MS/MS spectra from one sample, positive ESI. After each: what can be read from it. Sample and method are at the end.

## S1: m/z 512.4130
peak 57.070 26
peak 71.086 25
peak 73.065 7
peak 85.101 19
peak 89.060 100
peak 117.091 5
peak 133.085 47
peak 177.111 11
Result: [M+NH4]+ of C26H54O8; a weak lead is Dodecylheptaglycol, CCCCCCCCCCCCOCCOCCOCCOCCOCCOCCOCCO or something close to it. Observed at 22.6 min.
Candidates for C26H54O8 [M+NH4]+, with the chance of each: Dodecylheptaglycol, CCCCCCCCCCCCOCCOCCOCCOCCOCCOCCOCCO (0.54); none of these (0.46)
Peak assignments: m/z 57.070 C4H9+; m/z 71.086 C5H11+; m/z 73.065 C4H9O+; m/z 85.101 C6H13+; m/z 89.060 C4H9O2+; m/z 117.091 C6H13O2+; m/z 133.085 C6H13O3+; m/z 177.111 C8H17O4+

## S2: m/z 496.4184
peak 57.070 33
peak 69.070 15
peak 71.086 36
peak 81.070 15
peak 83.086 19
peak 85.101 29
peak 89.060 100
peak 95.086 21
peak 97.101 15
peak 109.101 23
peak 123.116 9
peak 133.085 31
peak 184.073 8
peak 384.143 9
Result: [M+NH4]+ of C26H54O7; a weak lead is 3,6,9,12,15,18-Hexaoxadotriacontan-1-ol, CCCCCCCCCCCCCCOCCOCCOCCOCCOCCOCCO or something close to it. Class: Organooxygen compounds. Observed at 22.6 min.
Candidates for C26H54O7 [M+NH4]+, with the chance of each: 3,6,9,12,15,18-Hexaoxadotriacontan-1-ol, CCCCCCCCCCCCCCOCCOCCOCCOCCOCCOCCO (0.36); none of these (0.64)
Peak assignments: m/z 57.070 C4H9+; m/z 69.070 C5H9+; m/z 71.086 C5H11+; m/z 81.070 C6H9+; m/z 83.086 C6H11+; m/z 85.101 C6H13+; m/z 95.086 C7H11+; m/z 97.101 C7H13+; m/z 109.101 C8H13+; m/z 123.116 C9H15+

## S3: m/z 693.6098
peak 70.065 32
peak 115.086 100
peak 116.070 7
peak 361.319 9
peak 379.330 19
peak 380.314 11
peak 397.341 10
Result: Likely formula C42H80N2O5 ([M+H]+, ion C42H81N2O5+). Class: Carboxylic acids and derivatives. Observed at 22.4 min.
Candidates for C42H80N2O5 [M+H]+, with the chance of each: CCCCCCCCCCCCCCCC(CC(=O)NC(CCCN)C(=O)O)OC(=O)CCCCCCCCCC1CC1CCCCCC (0.24); CCCCCCCCCC=CCCCCCCCC(=O)OC(CCCCCCCCC)CCCCCCCC(=O)NC(CCCN)C(=O)O (0.03); CCCCCCCCC=CCCCCCCCCC(=O)OC(CCCCCCCCCCCCCCC)CC(=O)NC(CCCN)C(=O)O (in silico) (0.03); none of these (0.70)
Peak assignments: m/z 70.065 C4H8N+; m/z 115.086 C5H11N2O+; m/z 116.070 C5H10NO2+; m/z 361.319 C23H41N2O+; m/z 379.330 C23H43N2O2+; m/z 380.314 C23H42NO3+; m/z 397.341 C23H45N2O3+

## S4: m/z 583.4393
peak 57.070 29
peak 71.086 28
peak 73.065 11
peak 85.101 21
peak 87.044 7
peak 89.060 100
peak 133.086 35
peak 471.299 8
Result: Likely Polidocanol, CCCCCCCCCCCCOCCOCCOCCOCCOCCOCCOCCOCCOCCO or a close isomer (C30H62O10, [M+H]+). Observed at 22.3 min.
Candidates for C30H62O10 [M+H]+, with the chance of each: Polidocanol, CCCCCCCCCCCCOCCOCCOCCOCCOCCOCCOCCOCCOCCO (0.87); none of these (0.13)
Peak assignments: m/z 57.070 C4H9+; m/z 71.086 C5H11+; m/z 73.065 C4H9O+; m/z 85.101 C6H13+; m/z 87.044 C4H7O2+; m/z 89.060 C4H9O2+; m/z 133.086 C6H13O3+

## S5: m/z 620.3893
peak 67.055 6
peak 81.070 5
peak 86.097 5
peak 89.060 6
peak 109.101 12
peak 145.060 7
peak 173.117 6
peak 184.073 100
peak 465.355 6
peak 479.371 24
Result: Best ion formula, uncertain: C31H59NO9P+. Observed at 22.5 min.
Peak assignments: m/z 67.055 C5H7+; m/z 81.070 C6H9+; m/z 86.097 C5H12N+; m/z 109.101 C8H13+; m/z 173.117 C9H17O3+; m/z 184.073 C5H15NO4P+; m/z 465.355 C28H49O5+; m/z 479.371 C29H51O5+

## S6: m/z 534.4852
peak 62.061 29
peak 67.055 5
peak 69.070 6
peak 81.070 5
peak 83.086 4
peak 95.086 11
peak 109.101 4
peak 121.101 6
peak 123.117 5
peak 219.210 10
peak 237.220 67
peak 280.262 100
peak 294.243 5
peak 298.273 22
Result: Likely formula C34H63NO3 ([M+H]+, ion C34H64NO3+). Observed at 22.6 min.
Peak assignments: m/z 62.061 C2H8NO+; m/z 67.055 C5H7+; m/z 69.070 C5H9+; m/z 81.070 C6H9+; m/z 83.086 C6H11+; m/z 95.086 C7H11+; m/z 109.101 C8H13+; m/z 121.101 C9H13+; m/z 123.117 C9H15+; m/z 219.210 C16H27+; m/z 237.220 C16H29O+; m/z 280.262 C18H34NO+; m/z 294.243 C18H32NO2+; m/z 298.273 C18H36NO2+

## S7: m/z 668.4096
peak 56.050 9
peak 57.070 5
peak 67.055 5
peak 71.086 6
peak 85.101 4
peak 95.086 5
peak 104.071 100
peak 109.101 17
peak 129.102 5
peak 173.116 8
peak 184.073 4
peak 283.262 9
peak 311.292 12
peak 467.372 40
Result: By mass alone: 129.102 C6H13N2O+, 109.101 C8H13+, 104.071 C4H10NO2+, 71.086 C5H11+, 57.070 C4H9+. Observed at 22.6 min.

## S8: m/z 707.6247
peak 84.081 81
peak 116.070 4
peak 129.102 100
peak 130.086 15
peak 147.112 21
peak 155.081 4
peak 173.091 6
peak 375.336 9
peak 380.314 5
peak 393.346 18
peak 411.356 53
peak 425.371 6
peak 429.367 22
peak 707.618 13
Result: Best ion formula, uncertain: C43H83N2O5+. Observed at 22.4 min.
Peak assignments: m/z 84.081 C5H10N+; m/z 116.070 C5H10NO2+; m/z 129.102 C6H13N2O+; m/z 130.086 C6H12NO2+; m/z 147.112 C6H15N2O2+; m/z 155.081 C7H11N2O2+; m/z 173.091 C7H13N2O3+; m/z 375.336 C24H43N2O+; m/z 380.314 C23H42NO3+; m/z 393.346 C24H45N2O2+; m/z 411.356 C24H47N2O3+; m/z 425.371 C25H49N2O3+; m/z 429.367 C24H49N2O4+

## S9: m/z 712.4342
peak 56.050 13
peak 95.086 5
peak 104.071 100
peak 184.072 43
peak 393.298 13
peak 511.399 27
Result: Ranked ion formulas (unconfirmed): C34H67NO12P+ 0.16. By mass alone: 104.071 C4H10NO2+, 95.086 C7H11+. Observed at 22.4 min.

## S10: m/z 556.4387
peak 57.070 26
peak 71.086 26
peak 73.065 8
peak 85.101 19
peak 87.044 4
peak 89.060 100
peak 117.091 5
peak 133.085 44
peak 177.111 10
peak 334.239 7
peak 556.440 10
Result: Likely Octaethylene glycol monododecyl ether, CCCCCCCCCCCCOCCOCCOCCOCCOCCOCCOCCOCCO or a close isomer (C28H58O9, [M+NH4]+). Observed at 22.4 min.
Candidates for C28H58O9 [M+NH4]+, with the chance of each: Octaethylene glycol monododecyl ether, CCCCCCCCCCCCOCCOCCOCCOCCOCCOCCOCCOCCO (0.74); none of these (0.26)
Peak assignments: m/z 57.070 C4H9+; m/z 71.086 C5H11+; m/z 73.065 C4H9O+; m/z 85.101 C6H13+; m/z 87.044 C4H7O2+; m/z 89.060 C4H9O2+; m/z 117.091 C6H13O2+; m/z 133.085 C6H13O3+; m/z 177.111 C8H17O4+; m/z 556.440 C28H62NO9+ (precursor)

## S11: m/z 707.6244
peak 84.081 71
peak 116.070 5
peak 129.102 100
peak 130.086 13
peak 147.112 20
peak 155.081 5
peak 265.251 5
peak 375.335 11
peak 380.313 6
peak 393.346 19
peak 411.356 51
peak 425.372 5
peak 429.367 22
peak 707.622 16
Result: Best ion formula, uncertain: C43H83N2O5+. Observed at 22.7 min.
Peak assignments: m/z 84.081 C5H10N+; m/z 116.070 C5H10NO2+; m/z 129.102 C6H13N2O+; m/z 130.086 C6H12NO2+; m/z 147.112 C6H15N2O2+; m/z 155.081 C7H11N2O2+; m/z 265.251 C18H33O+; m/z 375.335 C24H43N2O+; m/z 393.346 C24H45N2O2+; m/z 411.356 C24H47N2O3+; m/z 425.372 C25H49N2O3+; m/z 429.367 C24H49N2O4+; m/z 707.622 C43H83N2O5+ (precursor)

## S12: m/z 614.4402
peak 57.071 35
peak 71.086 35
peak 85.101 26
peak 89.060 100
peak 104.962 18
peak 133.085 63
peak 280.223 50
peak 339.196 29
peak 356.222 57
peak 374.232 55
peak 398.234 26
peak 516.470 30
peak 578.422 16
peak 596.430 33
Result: Likely formula C32H65NO6S ([M+Na]+, ion C32H65NNaO6S+). Another ion of the same compound would help confirm this. Observed at 22.4 min.
Peak assignments: m/z 57.071 C4H9+; m/z 71.086 C5H11+; m/z 85.101 C6H13+; m/z 104.962 H2NaO3S+; m/z 339.196 C17H32NaO3S+; m/z 356.222 C17H35NNaO3S+; m/z 374.232 C17H37NNaO4S+; m/z 398.234 C19H37NNaO4S+; m/z 596.430 C32H63NNaO5S+

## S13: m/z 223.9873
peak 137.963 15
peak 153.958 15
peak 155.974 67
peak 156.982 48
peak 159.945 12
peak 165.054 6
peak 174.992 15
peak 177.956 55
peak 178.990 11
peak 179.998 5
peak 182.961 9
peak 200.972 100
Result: Reads as inorganic or metal-containing ion. Observed at 22.6 min.

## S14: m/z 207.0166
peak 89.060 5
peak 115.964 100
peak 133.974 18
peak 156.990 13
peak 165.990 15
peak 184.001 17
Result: Reads as inorganic or metal-containing ion. Observed at 22.5 min.

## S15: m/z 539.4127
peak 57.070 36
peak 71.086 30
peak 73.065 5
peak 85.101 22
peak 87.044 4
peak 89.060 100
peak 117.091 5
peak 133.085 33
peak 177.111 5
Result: Likely Octaethylene glycol monododecyl ether, CCCCCCCCCCCCOCCOCCOCCOCCOCCOCCOCCOCCO or a close isomer (C28H58O9, [M+H]+). Observed at 22.4 min.
Candidates for C28H58O9 [M+H]+, with the chance of each: Octaethylene glycol monododecyl ether, CCCCCCCCCCCCOCCOCCOCCOCCOCCOCCOCCOCCO (0.72); none of these (0.28)
Peak assignments: m/z 57.070 C4H9+; m/z 71.086 C5H11+; m/z 73.065 C4H9O+; m/z 85.101 C6H13+; m/z 87.044 C4H7O2+; m/z 89.060 C4H9O2+; m/z 117.091 C6H13O2+; m/z 133.085 C6H13O3+; m/z 177.111 C8H17O4+

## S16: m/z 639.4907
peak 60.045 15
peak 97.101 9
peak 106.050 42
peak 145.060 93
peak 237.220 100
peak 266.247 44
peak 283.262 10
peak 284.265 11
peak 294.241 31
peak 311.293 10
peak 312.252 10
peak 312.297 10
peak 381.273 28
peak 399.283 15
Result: Likely formula C36H66N2O7 ([M+H]+, ion C36H67N2O7+). Class: Carboxylic acids and derivatives. Observed at 22.8 min.
Candidates for C36H66N2O7 [M+H]+, with the chance of each: CC(C)CCCCCCCC=CCCC(=O)OC(CCCCCCCCCCC(C)C)CC(=O)NCC(=O)NC(CO)C(=O)O (0.30); CCCCCC=CCCCCCCCC(=O)OC(CCCCCCCC)CCCCCCC(=O)NCC(=O)NC(CO)C(=O)O (0.11); none of these (0.59)
Peak assignments: m/z 60.045 C2H6NO+; m/z 97.101 C7H13+; m/z 106.050 C3H8NO3+; m/z 145.060 C5H9N2O3+; m/z 237.220 C16H29O+; m/z 266.247 C17H32NO+; m/z 283.262 C18H35O2+; m/z 294.241 C18H32NO2+; m/z 311.293 C20H39O2+; m/z 381.273 C21H37N2O4+; m/z 399.283 C21H39N2O5+

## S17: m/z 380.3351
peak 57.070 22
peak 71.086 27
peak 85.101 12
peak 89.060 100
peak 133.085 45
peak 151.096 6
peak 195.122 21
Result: Likely 3,6,9,12-Tetraoxatetracosan-1-ol, CCCCCCCCCCCCOCCOCCOCCOCCO or a close isomer (C20H42O5, [M+NH4]+). Observed at 22.8 min.
Candidates for C20H42O5 [M+NH4]+, with the chance of each: 3,6,9,12-Tetraoxatetracosan-1-ol, CCCCCCCCCCCCOCCOCCOCCOCCO (0.81); 2-[2-[2-[2-(5-methylundecoxy)ethoxy]ethoxy]ethoxy]ethanol, CCCCCCC(C)CCCCOCCOCCOCCOCCO (0.05); none of these (0.14)
Peak assignments: m/z 57.070 C4H9+; m/z 71.086 C5H11+; m/z 85.101 C6H13+; m/z 151.096 C6H15O4+; m/z 195.122 C8H19O5+

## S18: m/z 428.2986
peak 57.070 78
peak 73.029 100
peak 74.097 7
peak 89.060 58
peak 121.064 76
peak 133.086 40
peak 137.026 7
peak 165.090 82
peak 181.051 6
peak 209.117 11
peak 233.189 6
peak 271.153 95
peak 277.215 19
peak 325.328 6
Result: Likely formula C23H38O6 ([M+NH4]+, ion C23H42NO6+). Observed at 22.4 min.
Peak assignments: m/z 57.070 C4H9+; m/z 73.029 C3H5O2+; m/z 121.064 C8H9O+; m/z 165.090 C10H13O2+; m/z 209.117 C12H17O3+; m/z 233.189 C16H25O+; m/z 271.153 C14H23O5+; m/z 277.215 C18H29O2+

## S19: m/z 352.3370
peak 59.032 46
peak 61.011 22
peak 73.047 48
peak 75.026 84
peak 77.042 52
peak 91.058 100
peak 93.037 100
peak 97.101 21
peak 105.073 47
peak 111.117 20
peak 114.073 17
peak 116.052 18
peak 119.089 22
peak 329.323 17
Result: By mass alone: 111.117 C8H15+, 97.101 C7H13+. Observed at 22.4 min.

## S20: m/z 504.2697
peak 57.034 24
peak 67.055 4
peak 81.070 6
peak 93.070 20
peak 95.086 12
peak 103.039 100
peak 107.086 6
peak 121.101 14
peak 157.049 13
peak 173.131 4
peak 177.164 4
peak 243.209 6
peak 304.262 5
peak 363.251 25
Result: Best ion formula, uncertain: C24H43NO8P+. Observed at 22.8 min.
Peak assignments: m/z 57.034 C3H5O+; m/z 67.055 C5H7+; m/z 81.070 C6H9+; m/z 93.070 C7H9+; m/z 95.086 C7H11+; m/z 103.039 C4H7O3+; m/z 107.086 C8H11+; m/z 121.101 C9H13+; m/z 157.049 C7H9O4+; m/z 177.164 C13H21+; m/z 304.262 C20H34NO+; m/z 363.251 C22H35O4+

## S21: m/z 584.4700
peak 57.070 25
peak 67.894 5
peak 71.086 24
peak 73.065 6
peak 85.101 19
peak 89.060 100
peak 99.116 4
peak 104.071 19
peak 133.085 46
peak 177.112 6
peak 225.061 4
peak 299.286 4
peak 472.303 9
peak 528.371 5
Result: [M+NH4]+ of C30H62O9; a weak lead is CCCCCCCCCCCCCCOCCOCCOCCOCCOCCOCCOCCOCCO or something close to it. Observed at 22.4 min.
Candidates for C30H62O9 [M+NH4]+, with the chance of each: CCCCCCCCCCCCCCOCCOCCOCCOCCOCCOCCOCCOCCO (0.40); none of these (0.60)
Peak assignments: m/z 57.070 C4H9+; m/z 71.086 C5H11+; m/z 73.065 C4H9O+; m/z 85.101 C6H13+; m/z 89.060 C4H9O2+; m/z 99.116 C7H15+; m/z 133.085 C6H13O3+; m/z 177.112 C8H17O4+; m/z 225.061 C7H13O8+

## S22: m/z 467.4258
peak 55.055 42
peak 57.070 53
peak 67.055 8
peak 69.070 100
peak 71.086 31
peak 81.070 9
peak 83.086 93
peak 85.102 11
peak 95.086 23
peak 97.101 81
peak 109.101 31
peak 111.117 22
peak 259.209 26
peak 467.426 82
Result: Ranked ion formulas (unconfirmed): C30H59OS+ 0.38. By mass alone: 111.117 C8H15+, 109.101 C8H13+, 97.101 C7H13+, 95.086 C7H11+, 85.102 C6H13+, 83.086 C6H11+, 81.070 C6H9+, 71.086 C5H11+, 69.070 C5H9+, 67.055 C5H7+. Observed at 22.8 min.

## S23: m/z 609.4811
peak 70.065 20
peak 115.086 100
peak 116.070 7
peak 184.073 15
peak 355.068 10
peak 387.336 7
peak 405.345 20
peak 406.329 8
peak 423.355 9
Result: Likely formula C35H64N2O6 ([M+H]+, ion C35H65N2O6+). Observed at 22.4 min.
Peak assignments: m/z 70.065 C4H8N+; m/z 115.086 C5H11N2O+; m/z 116.070 C5H10NO2+; m/z 184.073 C9H12O4+•; m/z 387.336 C25H43N2O+

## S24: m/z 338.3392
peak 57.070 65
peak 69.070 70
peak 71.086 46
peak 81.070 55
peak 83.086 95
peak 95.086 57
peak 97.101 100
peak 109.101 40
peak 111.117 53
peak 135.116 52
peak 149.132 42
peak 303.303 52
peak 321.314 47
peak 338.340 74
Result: Likely formula C22H43NO ([M+H]+, ion C22H44NO+). Class: Fatty Acyls. Observed at 22.7 min.
Peak assignments: m/z 57.070 C4H9+; m/z 69.070 C5H9+; m/z 71.086 C5H11+; m/z 81.070 C6H9+; m/z 83.086 C6H11+; m/z 95.086 C7H11+; m/z 97.101 C7H13+; m/z 109.101 C8H13+; m/z 111.117 C8H15+; m/z 135.116 C10H15+; m/z 149.132 C11H17+; m/z 303.303 C22H39+; m/z 321.314 C22H41O+; m/z 338.340 C22H44NO+ (precursor)

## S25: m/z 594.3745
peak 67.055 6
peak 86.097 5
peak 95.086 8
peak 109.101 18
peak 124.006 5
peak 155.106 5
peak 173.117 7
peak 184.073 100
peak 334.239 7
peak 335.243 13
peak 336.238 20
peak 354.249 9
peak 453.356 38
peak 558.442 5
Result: Best ion formula, uncertain: C29H57NO9P+. Observed at 22.5 min.
Peak assignments: m/z 67.055 C5H7+; m/z 86.097 C5H12N+; m/z 95.086 C7H11+; m/z 109.101 C8H13+; m/z 155.106 C9H15O2+; m/z 173.117 C9H17O3+; m/z 184.073 C5H15NO4P+; m/z 335.243 C17H35O6+; m/z 336.238 C16H34NO6+; m/z 453.356 C27H49O5+

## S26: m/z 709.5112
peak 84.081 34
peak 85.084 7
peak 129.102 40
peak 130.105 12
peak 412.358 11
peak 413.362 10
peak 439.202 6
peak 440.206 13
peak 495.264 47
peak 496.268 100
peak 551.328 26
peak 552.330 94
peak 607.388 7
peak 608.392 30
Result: By mass alone: 129.102 C6H13N2O+, 84.081 C5H10N+. Possible markers: 84.081 (lysine or pipecolate immonium). Observed at 22.5 min.

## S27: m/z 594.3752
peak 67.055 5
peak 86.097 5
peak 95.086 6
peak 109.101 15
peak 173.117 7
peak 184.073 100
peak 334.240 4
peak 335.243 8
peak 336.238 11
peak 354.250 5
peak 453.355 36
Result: Best ion formula, uncertain: C29H57NO9P+. Class: Glycerophospholipids. Observed at 22.8 min.
Peak assignments: m/z 67.055 C5H7+; m/z 86.097 C5H12N+; m/z 95.086 C7H11+; m/z 109.101 C8H13+; m/z 173.117 C9H17O3+; m/z 184.073 C5H15NO4P+; m/z 335.243 C17H35O6+; m/z 336.238 C16H34NO6+; m/z 453.355 C27H49O5+

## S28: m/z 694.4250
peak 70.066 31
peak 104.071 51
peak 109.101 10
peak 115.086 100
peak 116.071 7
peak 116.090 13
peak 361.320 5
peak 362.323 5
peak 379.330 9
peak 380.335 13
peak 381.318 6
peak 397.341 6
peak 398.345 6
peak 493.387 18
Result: By mass alone: 116.071 C5H10NO2+, 115.086 C5H11N2O+, 109.101 C8H13+, 104.071 C4H10NO2+, 70.066 C4H8N+. Possible markers: 70.066 (proline immonium). Observed at 22.8 min.

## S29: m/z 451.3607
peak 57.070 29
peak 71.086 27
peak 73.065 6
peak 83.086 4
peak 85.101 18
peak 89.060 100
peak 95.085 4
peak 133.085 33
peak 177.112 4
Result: [M+H]+ of C24H50O7; a weak lead is Hexaethylene glycol monododecyl ether, CCCCCCCCCCCCOCCOCCOCCOCCOCCOCCO or something close to it. Class: Organooxygen compounds. Observed at 22.7 min.
Candidates for C24H50O7 [M+H]+, with the chance of each: Hexaethylene glycol monododecyl ether, CCCCCCCCCCCCOCCOCCOCCOCCOCCOCCO (0.56); none of these (0.44)
Peak assignments: m/z 57.070 C4H9+; m/z 71.086 C5H11+; m/z 73.065 C4H9O+; m/z 83.086 C6H11+; m/z 85.101 C6H13+; m/z 95.085 C7H11+

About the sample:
Sample origin: Loktanella acticola
MS platform: Q Exactive Plus
Preparation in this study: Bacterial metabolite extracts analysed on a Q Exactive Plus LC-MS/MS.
Setting: Wadden Sea isolate
Material: bacterial metabolite extract
Data set: microbeMASST submission MPI Bremen
